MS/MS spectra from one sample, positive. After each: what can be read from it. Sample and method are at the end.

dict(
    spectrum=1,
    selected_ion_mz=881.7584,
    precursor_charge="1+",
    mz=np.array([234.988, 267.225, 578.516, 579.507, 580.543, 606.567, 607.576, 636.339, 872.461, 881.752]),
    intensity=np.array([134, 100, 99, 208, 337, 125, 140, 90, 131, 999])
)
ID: Tentative composition C55H102NaO6+. Another ion of the same compound would help confirm this. Eluted at 11.4 min.

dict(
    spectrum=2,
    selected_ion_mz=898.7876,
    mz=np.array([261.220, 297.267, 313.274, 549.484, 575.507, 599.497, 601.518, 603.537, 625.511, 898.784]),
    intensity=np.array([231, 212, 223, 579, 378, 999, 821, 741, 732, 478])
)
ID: Composition C57H104NO6+; not identified further. Eluted at 10.3 min.

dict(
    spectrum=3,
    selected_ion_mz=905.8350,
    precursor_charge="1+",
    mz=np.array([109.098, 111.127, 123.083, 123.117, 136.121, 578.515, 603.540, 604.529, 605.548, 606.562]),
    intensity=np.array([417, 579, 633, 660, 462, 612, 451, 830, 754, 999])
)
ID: Composition C57H110NO6+; not identified further. What was isolated is the M+1 isotope of that ion. Eluted at 11.4 min.

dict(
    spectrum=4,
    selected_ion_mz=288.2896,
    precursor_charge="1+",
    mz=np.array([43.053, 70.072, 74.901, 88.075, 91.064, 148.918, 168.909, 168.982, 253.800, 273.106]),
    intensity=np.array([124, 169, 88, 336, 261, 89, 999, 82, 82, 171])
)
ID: Tentative composition C17H38NO2+. Much of the strong signal is not assigned to this ion. Eluted at 11.4 min.

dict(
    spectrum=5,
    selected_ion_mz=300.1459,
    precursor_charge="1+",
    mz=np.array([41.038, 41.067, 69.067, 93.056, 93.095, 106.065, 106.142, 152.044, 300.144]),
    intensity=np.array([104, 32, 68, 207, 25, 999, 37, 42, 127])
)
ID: Small ions: 106.065 C7H8N+. Eluted at 11.3 min.

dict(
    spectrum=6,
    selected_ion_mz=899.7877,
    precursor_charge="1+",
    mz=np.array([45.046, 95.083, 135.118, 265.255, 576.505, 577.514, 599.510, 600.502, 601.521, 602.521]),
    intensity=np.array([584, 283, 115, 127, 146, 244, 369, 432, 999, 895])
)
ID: Composition C57H104NO6+; not identified further. What was isolated is the M+1 isotope of that ion. Eluted at 10.1 min.

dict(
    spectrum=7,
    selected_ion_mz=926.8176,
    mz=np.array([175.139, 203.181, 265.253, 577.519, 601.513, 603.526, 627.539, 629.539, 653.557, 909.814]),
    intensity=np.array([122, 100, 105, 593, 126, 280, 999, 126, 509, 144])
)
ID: Composition C59H108NO6+; not identified further. Eluted at 10.7 min.

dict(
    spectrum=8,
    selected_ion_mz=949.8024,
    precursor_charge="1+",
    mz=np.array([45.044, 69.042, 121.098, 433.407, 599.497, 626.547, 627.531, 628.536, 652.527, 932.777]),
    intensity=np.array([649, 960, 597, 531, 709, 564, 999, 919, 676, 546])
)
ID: Tentative composition C61H106NO6+. What was isolated is the M+1 isotope of that ion. Eluted at 10.1 min.

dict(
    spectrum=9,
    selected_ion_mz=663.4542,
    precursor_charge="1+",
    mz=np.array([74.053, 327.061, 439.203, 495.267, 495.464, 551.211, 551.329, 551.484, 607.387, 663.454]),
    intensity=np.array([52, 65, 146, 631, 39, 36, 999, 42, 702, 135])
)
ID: Composition C42H64O4P+; not identified further. A better scan would help confirm this. Eluted at 10.7 min.

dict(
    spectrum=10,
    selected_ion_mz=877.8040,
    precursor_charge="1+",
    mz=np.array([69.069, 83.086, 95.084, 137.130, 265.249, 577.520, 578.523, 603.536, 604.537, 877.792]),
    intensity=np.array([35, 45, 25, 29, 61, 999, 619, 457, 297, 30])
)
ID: Tentative composition C55H106NO6+. Eluted at 10.8 min.

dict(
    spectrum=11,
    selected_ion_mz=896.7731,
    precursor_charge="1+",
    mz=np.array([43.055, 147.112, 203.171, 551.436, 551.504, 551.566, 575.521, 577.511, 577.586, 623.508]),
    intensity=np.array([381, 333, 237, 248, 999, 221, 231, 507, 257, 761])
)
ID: Composition C57H102NO6+; not identified further. A better scan would help confirm this. Eluted at 10.3 min.

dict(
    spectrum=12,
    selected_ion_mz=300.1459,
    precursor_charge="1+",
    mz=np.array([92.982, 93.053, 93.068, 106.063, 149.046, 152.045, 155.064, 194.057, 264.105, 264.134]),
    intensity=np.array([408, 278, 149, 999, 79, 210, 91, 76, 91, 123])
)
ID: Small ions: 152.045 C6H6N3O2+, 149.046 C6H5N4O+. Eluted at 11.5 min.

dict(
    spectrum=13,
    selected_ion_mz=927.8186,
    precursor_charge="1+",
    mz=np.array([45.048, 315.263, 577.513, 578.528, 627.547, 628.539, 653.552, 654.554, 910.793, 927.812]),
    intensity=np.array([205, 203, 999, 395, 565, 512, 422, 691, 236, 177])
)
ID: Tentative composition C59H108NO6+. What was isolated is the M+1 isotope of that ion. Eluted at 10.7 min.

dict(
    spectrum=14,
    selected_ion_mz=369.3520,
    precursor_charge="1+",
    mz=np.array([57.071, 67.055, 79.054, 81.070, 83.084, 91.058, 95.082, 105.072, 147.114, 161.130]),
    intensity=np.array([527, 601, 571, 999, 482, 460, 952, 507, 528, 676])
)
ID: Composition C27H45+; not identified further. A better scan would help confirm this. Much of the strong signal is not assigned to this ion. Eluted at 10.4 min.

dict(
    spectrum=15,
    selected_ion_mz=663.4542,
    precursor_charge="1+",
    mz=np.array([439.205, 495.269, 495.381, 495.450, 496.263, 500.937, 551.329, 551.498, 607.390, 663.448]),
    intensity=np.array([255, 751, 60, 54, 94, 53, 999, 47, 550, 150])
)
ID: Composition C42H64O4P+; not identified further. Eluted at 11.1 min.

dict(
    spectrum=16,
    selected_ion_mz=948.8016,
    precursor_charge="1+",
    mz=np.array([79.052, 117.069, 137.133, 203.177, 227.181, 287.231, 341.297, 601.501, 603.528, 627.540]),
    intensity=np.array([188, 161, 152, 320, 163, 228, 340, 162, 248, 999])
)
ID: Composition C61H106NO6+; not identified further. Eluted at 10.3 min.

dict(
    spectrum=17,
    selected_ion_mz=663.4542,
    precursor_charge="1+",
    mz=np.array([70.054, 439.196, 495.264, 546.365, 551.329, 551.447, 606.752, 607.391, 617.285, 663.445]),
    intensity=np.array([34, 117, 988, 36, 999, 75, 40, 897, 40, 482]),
    assignment=["", "", "C30H40O4P+", "", "", "", "", "C38H56O4P+ loss of C4H8", "", "C42H64O4P+ precursor"]
)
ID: [M+H]+ of C42H63O4P, probably Tris(2,4-di-tert-butylphenyl)phosphate, CC(C)(C)c1ccc(OP(=O)(Oc2ccc(C(C)(C)C)cc2C(C)(C)C)Oc2ccc(C(C)(C)C)cc2C(C)(C)C)c(C(C)(C)C)c1. Likely class: Organic phosphoric acids and derivatives. (p = 0.78). Eluted at 10.9 min.
Candidates for C42H63O4P [M+H]+, with the chance of each: Tris(2,4-di-tert-butylphenyl)phosphate, CC(C)(C)c1ccc(OP(=O)(Oc2ccc(C(C)(C)C)cc2C(C)(C)C)Oc2ccc(C(C)(C)C)cc2C(C)(C)C)c(C(C)(C)C)c1, p=0.78; tris(3,5-ditert-butylphenyl) phosphate, CC(C)(C)c1cc(OP(=O)(Oc2cc(C(C)(C)C)cc(C(C)(C)C)c2)Oc2cc(C(C)(C)C)cc(C(C)(C)C)c2)cc(C(C)(C)C)c1, p=0.04; none of these, p=0.18

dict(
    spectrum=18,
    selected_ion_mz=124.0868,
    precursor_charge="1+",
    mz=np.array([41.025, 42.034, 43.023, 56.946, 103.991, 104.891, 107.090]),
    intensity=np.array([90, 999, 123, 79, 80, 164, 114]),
    assignment=["", "C2H4N+ loss of C4H6N2", "", "", "", "", ""]
)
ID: [M+H]+ of C6H9N3; best candidate, uncertain: 3,3'-Iminobispropanenitrile, N#CCCNCCC#N. (p = 0.61). Eluted at 11.5 min.
Candidates for C6H9N3 [M+H]+, with the chance of each: 3,3'-Iminobispropanenitrile, N#CCCNCCC#N, p=0.61; none of these, p=0.39

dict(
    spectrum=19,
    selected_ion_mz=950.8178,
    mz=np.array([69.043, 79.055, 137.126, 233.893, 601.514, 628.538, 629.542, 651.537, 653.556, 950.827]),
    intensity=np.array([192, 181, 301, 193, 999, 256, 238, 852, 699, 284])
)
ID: Composition C61H108NO6+; not identified further. Eluted at 10.4 min.

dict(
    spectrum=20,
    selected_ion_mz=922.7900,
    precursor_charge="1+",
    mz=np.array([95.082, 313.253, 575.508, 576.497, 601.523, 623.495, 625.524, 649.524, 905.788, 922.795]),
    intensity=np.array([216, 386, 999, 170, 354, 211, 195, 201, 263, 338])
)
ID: Tentative composition C59H104NO6+. Eluted at 10.2 min.

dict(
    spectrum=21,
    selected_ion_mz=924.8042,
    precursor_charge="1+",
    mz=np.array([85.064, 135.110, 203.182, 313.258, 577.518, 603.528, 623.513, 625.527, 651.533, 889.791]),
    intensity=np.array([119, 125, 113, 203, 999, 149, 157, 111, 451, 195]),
    assignment=["C5H9O+", "", "", "", "C37H69O4+", "", "", "", "C43H71O4+", ""]
)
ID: C59H106NO6+; most likely C59H102O6 as [M+NH4]+. No structure assigned. Likely class: Glycerolipids. (p = 0.97). Eluted at 10.6 min.

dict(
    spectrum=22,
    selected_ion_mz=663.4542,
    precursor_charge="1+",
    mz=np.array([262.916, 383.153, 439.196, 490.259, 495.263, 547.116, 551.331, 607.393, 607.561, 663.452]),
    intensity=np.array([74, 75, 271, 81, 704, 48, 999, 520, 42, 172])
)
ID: Composition C42H64O4P+; not identified further. A better scan would help confirm this. Eluted at 11.6 min.

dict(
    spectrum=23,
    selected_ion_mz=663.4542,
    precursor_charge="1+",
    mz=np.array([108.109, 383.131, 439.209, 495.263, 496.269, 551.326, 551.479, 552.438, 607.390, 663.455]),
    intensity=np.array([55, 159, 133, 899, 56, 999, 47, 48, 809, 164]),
    assignment=["", "", "", "C30H40O4P+", "", "C34H48O4P+", "", "", "C38H56O4P+ loss of C4H8", "C42H64O4P+ precursor"]
)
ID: [M+H]+ of C42H63O4P, probably Tris(2,4-di-tert-butylphenyl)phosphate, CC(C)(C)c1ccc(OP(=O)(Oc2ccc(C(C)(C)C)cc2C(C)(C)C)Oc2ccc(C(C)(C)C)cc2C(C)(C)C)c(C(C)(C)C)c1. Likely class: Organic phosphoric acids and derivatives. A better scan would help confirm this. (p = 0.78). Eluted at 11.0 min.
Candidates for C42H63O4P [M+H]+, with the chance of each: Tris(2,4-di-tert-butylphenyl)phosphate, CC(C)(C)c1ccc(OP(=O)(Oc2ccc(C(C)(C)C)cc2C(C)(C)C)Oc2ccc(C(C)(C)C)cc2C(C)(C)C)c(C(C)(C)C)c1, p=0.78; none of these, p=0.22

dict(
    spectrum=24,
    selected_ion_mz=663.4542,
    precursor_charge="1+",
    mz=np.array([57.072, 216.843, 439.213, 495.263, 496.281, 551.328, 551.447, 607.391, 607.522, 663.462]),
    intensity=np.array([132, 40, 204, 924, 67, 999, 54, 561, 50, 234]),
    assignment=["", "", "", "C30H40O4P+", "", "C34H48O4P+", "", "C38H56O4P+ loss of C4H8", "", ""]
)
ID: [M+H]+ of C42H63O4P, probably Tris(2,4-di-tert-butylphenyl)phosphate, CC(C)(C)c1ccc(OP(=O)(Oc2ccc(C(C)(C)C)cc2C(C)(C)C)Oc2ccc(C(C)(C)C)cc2C(C)(C)C)c(C(C)(C)C)c1. Likely class: Organic phosphoric acids and derivatives. (p = 0.90). Eluted at 10.3 min.
Candidates for C42H63O4P [M+H]+, with the chance of each: Tris(2,4-di-tert-butylphenyl)phosphate, CC(C)(C)c1ccc(OP(=O)(Oc2ccc(C(C)(C)C)cc2C(C)(C)C)Oc2ccc(C(C)(C)C)cc2C(C)(C)C)c(C(C)(C)C)c1, p=0.90; none of these, p=0.10

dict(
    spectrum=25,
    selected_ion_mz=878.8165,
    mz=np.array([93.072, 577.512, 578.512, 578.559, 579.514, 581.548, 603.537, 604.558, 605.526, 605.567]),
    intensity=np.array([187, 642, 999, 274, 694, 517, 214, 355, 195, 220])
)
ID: Composition C55H108NO6+; not identified further. Eluted at 11.4 min.

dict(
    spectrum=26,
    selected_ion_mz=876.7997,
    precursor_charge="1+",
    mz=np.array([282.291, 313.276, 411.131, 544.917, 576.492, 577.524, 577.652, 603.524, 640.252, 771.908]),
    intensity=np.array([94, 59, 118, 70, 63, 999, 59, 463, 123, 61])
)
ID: Tentative composition C55H106NO6+. Eluted at 11.4 min.

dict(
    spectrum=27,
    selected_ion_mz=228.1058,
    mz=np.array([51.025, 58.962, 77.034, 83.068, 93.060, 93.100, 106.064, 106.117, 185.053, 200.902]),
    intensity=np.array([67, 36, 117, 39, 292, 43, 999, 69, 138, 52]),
    assignment=["", "", "", "", "", "", "C7H8N+", "", "", ""]
)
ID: Tentative composition C11H18NO2S+. (p = 0.51). Eluted at 11.4 min.

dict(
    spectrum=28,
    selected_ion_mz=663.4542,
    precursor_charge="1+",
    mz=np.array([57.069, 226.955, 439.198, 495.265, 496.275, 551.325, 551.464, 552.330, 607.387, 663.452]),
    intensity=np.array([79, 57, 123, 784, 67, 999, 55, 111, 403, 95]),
    assignment=["C4H9+", "", "", "C30H40O4P+", "", "C34H48O4P+", "", "", "", "C42H64O4P+ precursor"]
)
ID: Likely Tris(2,4-di-tert-butylphenyl)phosphate, CC(C)(C)c1ccc(OP(=O)(Oc2ccc(C(C)(C)C)cc2C(C)(C)C)Oc2ccc(C(C)(C)C)cc2C(C)(C)C)c(C(C)(C)C)c1 or a close isomer (C42H63O4P, [M+H]+). Likely class: Organic phosphoric acids and derivatives. (p = 0.70). Eluted at 10.4 min.
Candidates for C42H63O4P [M+H]+, with the chance of each: Tris(2,4-di-tert-butylphenyl)phosphate, CC(C)(C)c1ccc(OP(=O)(Oc2ccc(C(C)(C)C)cc2C(C)(C)C)Oc2ccc(C(C)(C)C)cc2C(C)(C)C)c(C(C)(C)C)c1, p=0.39; none of these, p=0.61

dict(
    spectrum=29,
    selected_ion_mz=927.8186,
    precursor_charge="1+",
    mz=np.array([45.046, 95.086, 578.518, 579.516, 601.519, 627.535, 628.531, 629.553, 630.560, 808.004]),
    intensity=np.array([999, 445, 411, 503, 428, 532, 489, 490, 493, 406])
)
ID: Tentative composition C59H108NO6+. What was isolated is the M+1 isotope of that ion. Eluted at 10.5 min.

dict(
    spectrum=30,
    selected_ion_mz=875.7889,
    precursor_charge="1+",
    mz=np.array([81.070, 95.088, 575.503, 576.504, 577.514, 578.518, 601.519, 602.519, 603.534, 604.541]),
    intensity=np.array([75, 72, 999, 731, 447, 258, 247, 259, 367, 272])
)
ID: Tentative composition C55H104NO6+. Eluted at 10.5 min.

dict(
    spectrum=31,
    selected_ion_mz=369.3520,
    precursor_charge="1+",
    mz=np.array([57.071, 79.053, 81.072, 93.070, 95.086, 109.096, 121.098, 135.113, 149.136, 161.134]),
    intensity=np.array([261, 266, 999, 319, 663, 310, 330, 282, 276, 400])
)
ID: Small ions: 135.113 C5H15N2O2+, 93.070 C7H9+, 79.053 C6H7+. Eluted at 10.9 min.

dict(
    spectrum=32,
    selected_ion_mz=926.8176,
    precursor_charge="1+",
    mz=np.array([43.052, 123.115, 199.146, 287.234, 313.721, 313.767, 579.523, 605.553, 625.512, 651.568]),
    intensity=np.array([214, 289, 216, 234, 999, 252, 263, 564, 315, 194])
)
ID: Composition C59H108NO6+; not identified further. Eluted at 11.0 min.

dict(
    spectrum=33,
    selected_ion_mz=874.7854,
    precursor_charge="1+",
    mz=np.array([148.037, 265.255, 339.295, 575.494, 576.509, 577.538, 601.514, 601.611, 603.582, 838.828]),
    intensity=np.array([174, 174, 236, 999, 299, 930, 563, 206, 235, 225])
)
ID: Tentative composition C55H104NO6+. Eluted at 11.4 min.

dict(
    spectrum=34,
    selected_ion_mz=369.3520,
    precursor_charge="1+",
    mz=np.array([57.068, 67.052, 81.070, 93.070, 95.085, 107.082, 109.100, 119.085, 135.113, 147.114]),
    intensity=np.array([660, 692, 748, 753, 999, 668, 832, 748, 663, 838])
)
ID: Composition C27H45+; not identified further. Eluted at 10.2 min.

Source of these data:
Organism or sample type: Rattus norvegicus
Study design: Rats were fed diets differing in starch type (control amylopectin starch, high-amylose resistant starch, whole grain waxy flour, whole grain high-amylose flour). Plasma metabolites, especially indoles and bile salts that gut microbiota may modify, were profiled by mass spectrometry.
Material: plasma
Method: lipidomics CSH MS/MS positive
Group: pooled sample per diet group
Treatment: control diet (Amioca starch, no resistant starch)
Dataset: Metabolomics Workbench ST000343 - GNPS - Modification of metabolites by gut microbiota in response to diet
Keywords: Metabolomics Workbench, ST000343, Case-Control (3 groups)
